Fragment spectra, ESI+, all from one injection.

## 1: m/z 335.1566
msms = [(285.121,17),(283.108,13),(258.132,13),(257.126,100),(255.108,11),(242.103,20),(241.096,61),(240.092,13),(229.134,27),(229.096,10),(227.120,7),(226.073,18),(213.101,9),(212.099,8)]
Ion C17H23N2O5+, likely [M+H]+ of C17H22N2O5; structure open. Retention 222 s.
Peak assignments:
  m/z 213.101 C13H13N2O+
  m/z 229.096 C13H13N2O2+
  m/z 229.134 C14H17N2O+
  m/z 241.096 C14H13N2O2+
  m/z 242.103 C11H16NO5+
  m/z 283.108 C16H15N2O3+
  m/z 285.121 C16H17N2O3+

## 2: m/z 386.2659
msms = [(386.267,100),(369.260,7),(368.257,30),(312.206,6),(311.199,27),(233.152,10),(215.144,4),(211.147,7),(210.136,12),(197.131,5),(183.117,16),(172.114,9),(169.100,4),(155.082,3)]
Tentative composition C24H36NO3+. Retention 236 s.
Peak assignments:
  m/z 169.100 C13H13+
  m/z 183.117 C14H15+
  m/z 197.131 C15H17+
  m/z 211.147 C16H19+
  m/z 215.144 C15H19O+
  m/z 233.152 C15H21O2+
  m/z 311.199 C21H27O2+
  m/z 368.257 C24H34NO2+
  m/z 386.267 C24H36NO3+ precursor

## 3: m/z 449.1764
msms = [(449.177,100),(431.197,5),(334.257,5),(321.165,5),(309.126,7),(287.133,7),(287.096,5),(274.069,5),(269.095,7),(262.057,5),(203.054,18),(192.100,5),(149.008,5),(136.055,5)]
Candidate ion formulas, none certain: C18H29N2O11+ 0.08. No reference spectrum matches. Retention 236 s.

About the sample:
Source given for the study: animalia
Acquired on: maXis
Preparation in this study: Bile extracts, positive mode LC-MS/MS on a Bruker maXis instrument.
Material: bile
Method: positive mode LC-MS/MS, maXis
Dataset: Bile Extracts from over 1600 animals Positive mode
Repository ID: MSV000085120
